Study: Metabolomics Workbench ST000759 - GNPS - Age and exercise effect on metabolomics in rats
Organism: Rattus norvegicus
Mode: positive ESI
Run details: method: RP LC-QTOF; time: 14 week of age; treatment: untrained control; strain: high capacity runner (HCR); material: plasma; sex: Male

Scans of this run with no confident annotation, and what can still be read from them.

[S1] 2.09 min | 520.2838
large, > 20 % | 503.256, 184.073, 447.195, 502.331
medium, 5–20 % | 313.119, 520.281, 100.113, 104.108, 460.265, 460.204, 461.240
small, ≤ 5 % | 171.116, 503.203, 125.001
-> Candidate ion formulas, none certain: C27H42N3O5S+ (81% of fragment height). Under C27H42N3O5S+: fragments: 503.256 C27H39N2O5S+, 460.265 C25H38N3O3S+, 447.195 C23H31N2O5S+, 313.119 C17H17N2O4+, 171.116 C13H15+, 100.113 C6H14N+. Losses from the precursor: NH3 to 503.256.

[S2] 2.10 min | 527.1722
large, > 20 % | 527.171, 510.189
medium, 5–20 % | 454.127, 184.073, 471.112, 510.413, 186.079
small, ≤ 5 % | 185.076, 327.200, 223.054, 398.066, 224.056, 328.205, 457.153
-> Tentative composition C23H38KO7P2+. This ion alone may not settle the call.

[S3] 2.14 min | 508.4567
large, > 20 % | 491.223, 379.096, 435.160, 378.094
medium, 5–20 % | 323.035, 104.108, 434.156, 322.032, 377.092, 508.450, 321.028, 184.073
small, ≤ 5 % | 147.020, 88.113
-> Tentative composition C28H62NO6+. The call may need more than this one scan. Much of the strong signal is not assigned to this ion.

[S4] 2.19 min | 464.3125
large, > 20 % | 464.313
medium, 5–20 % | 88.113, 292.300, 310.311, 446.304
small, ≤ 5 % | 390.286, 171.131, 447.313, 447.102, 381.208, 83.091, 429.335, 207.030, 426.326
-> Likely the lipid LPE O-18:2 (C23H46NO6P, [M+H]+). (p = 0.88).
Assigned peaks: m/z 88.113 C5H14N+ | m/z 292.300 C20H38N+ loss of C3H9O6P | m/z 310.311 C20H40NO+ loss of C3H7O5P | m/z 446.304 C23H45NO5P+ loss of H2O | m/z 464.313 precursor

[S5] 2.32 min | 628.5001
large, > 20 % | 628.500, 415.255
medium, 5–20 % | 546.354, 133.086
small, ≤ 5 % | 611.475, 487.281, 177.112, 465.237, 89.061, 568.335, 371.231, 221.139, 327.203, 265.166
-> C32H70NO10+; most likely C32H66O10 as [M+NH4]+. No structure assigned. (p = 0.85).
Assigned peaks: m/z 133.086 C6H13O3+ | m/z 177.112 C8H17O4+ | m/z 221.139 C10H21O5+ | m/z 415.255 C18H39O10+ | m/z 611.475 C32H67O10+ loss of NH3 | m/z 628.500 precursor
Structure candidates for C32H66O10 [M+NH4]+, most likely first: CCCCCCCCCCCCCCOCCOCCOCCOCCOCCOCCOCCOCCOCCO, p=44% | CCCCCCCCCCCCC(C)OCCOCCOCCOCCOCCOCCOCCOCCOCCO (in silico), p=3% | not listed, p=53%

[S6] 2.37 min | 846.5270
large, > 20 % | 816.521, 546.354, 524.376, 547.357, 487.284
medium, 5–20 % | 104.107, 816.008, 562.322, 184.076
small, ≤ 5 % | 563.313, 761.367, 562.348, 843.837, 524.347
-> Losses from the precursor: CH2O to 816.521. Fragments with one fitting formula: 104.107 C5H14NO+.

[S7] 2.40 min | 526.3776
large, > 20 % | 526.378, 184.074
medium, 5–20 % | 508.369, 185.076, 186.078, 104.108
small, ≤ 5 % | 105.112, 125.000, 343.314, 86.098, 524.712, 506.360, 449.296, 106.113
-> Losses from the precursor: H2O to 508.369. Fragments with one fitting formula: 104.108 C5H14NO+. Often a marker: 104.108 (choline); isomers are possible.

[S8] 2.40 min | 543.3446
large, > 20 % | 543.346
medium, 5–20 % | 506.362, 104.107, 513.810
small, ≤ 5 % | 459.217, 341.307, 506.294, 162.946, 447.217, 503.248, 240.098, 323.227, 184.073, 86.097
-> Fragments with one fitting formula: 104.107 C5H14NO+, 86.097 C5H12N+. Often a marker: 104.107 (choline); isomers are possible.

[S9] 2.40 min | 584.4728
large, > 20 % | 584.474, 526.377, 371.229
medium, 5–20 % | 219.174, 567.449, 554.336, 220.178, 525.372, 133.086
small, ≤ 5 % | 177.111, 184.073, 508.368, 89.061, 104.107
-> Tentative composition C30H66NO9+.

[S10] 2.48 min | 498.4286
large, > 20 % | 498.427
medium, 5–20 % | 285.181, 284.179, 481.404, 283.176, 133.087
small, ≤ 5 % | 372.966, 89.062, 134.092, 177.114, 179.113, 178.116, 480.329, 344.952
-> Tentative composition C26H58NO7+. The selected precursor is its M+2 isotope peak.

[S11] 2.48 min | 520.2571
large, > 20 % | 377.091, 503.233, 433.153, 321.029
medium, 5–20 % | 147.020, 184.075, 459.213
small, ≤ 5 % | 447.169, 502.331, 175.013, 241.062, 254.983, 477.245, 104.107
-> Losses from the precursor: NH3 to 503.233.

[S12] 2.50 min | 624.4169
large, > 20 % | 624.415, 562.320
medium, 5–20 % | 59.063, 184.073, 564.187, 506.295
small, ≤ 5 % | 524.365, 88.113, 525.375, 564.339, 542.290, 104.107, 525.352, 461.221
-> Fragments with one fitting formula: 104.107 C5H14NO+, 88.113 C5H14N+.

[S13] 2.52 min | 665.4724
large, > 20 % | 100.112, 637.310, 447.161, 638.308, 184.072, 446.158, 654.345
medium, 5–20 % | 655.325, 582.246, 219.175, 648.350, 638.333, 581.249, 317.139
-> Fragments with one fitting formula: 100.112 C6H14N+.

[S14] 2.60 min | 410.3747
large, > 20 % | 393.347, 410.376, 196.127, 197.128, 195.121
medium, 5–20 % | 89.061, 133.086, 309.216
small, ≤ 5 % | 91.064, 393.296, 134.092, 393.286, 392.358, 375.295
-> Tentative composition C22H50NO5+. The selected precursor is its M+2 isotope peak.

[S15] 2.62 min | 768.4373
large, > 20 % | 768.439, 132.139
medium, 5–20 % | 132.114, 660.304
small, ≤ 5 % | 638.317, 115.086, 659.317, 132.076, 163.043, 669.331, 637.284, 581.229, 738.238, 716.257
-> Fragments with one fitting formula: 132.139 C7H18NO+, 132.114 C5H14N3O+.

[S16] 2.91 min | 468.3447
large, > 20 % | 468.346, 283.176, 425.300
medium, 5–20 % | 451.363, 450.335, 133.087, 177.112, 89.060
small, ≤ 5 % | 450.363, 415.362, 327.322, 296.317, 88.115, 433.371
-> Losses from the precursor: H2O to 450.335. Fragments with one fitting formula: 89.060 C4H9O2+.

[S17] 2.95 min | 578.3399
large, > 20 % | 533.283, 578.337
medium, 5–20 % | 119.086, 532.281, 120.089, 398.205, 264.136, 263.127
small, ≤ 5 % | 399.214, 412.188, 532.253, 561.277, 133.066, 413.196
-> Losses from the precursor: C2H7N to 533.283. Fragments with one fitting formula: 119.086 C9H11+.

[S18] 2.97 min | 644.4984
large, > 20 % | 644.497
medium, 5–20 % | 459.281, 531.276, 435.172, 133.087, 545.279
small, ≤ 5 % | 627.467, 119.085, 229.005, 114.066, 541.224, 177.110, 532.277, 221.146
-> Tentative composition C32H70NO11+.

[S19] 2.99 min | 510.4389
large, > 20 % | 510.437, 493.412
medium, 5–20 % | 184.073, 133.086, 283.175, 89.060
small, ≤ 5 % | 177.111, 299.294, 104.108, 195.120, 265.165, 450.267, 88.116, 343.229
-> Tentatively CCCCCCCCCCCCCCCOCCOCCOCCOCCOCCOCCO or a related isomer (C27H56O7, [M+NH4]+). (p = 0.50).
Assigned peaks: m/z 283.175 C12H27O7+ | m/z 493.412 C27H57O7+ loss of NH3 | m/z 510.437 precursor
Structure candidates for C27H56O7 [M+NH4]+, most likely first: CCCCCCCCCCCCCCCOCCOCCOCCOCCOCCOCCO, p=50% | not listed, p=50%

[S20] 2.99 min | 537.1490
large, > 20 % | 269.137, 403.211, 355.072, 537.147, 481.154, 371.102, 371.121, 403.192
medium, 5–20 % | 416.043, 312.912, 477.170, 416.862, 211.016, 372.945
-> Reads as siloxane background ion. This scan alone may not settle the call. (p = 0.93)

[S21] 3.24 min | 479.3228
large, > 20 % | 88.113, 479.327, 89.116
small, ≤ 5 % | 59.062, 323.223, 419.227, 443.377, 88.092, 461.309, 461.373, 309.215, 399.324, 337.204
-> Candidate ion formulas, none certain: C25H43N4O5+ (51% of fragment height). Fragments with one fitting formula: 88.113 C5H14N+.

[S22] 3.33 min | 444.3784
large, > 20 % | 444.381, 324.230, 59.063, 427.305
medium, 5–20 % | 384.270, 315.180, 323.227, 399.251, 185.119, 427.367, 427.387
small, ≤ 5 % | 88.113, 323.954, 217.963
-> Fragments with one fitting formula: 88.113 C5H14N+.

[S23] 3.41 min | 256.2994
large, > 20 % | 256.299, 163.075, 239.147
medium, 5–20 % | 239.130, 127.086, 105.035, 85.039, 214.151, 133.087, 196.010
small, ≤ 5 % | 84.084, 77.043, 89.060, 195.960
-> Not annotated.

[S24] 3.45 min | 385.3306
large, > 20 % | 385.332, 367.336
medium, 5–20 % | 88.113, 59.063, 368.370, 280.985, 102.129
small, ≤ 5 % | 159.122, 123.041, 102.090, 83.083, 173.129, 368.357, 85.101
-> Tentative composition C23H45O4+. This ion alone may not settle the call.

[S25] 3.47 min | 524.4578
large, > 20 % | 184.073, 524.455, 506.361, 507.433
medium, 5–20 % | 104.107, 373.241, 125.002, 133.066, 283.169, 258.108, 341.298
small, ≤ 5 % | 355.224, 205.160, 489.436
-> Losses from the precursor: NH3 to 507.433. Fragments with one fitting formula: 104.107 C5H14NO+. Often a marker: 104.107 (choline); isomers are possible.

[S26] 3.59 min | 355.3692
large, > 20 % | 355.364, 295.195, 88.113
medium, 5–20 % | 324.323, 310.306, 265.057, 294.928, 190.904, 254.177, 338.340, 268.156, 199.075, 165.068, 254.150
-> No annotation.

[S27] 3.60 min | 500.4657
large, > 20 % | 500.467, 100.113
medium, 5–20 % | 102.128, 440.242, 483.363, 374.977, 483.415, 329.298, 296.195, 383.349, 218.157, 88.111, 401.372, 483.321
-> Fragments with one fitting formula: 102.128 C6H16N+, 100.113 C6H14N+.

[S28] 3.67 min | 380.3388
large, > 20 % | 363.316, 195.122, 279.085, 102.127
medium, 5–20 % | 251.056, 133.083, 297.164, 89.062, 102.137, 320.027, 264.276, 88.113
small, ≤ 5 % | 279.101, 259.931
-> Fragments with one fitting formula: 102.127 C6H16N+, 88.113 C5H14N+.

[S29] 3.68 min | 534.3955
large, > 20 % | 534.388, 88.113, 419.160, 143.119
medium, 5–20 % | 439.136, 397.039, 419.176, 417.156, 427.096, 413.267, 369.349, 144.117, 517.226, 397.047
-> Fragments with one fitting formula: 143.119 C7H15N2O+, 88.113 C5H14N+.
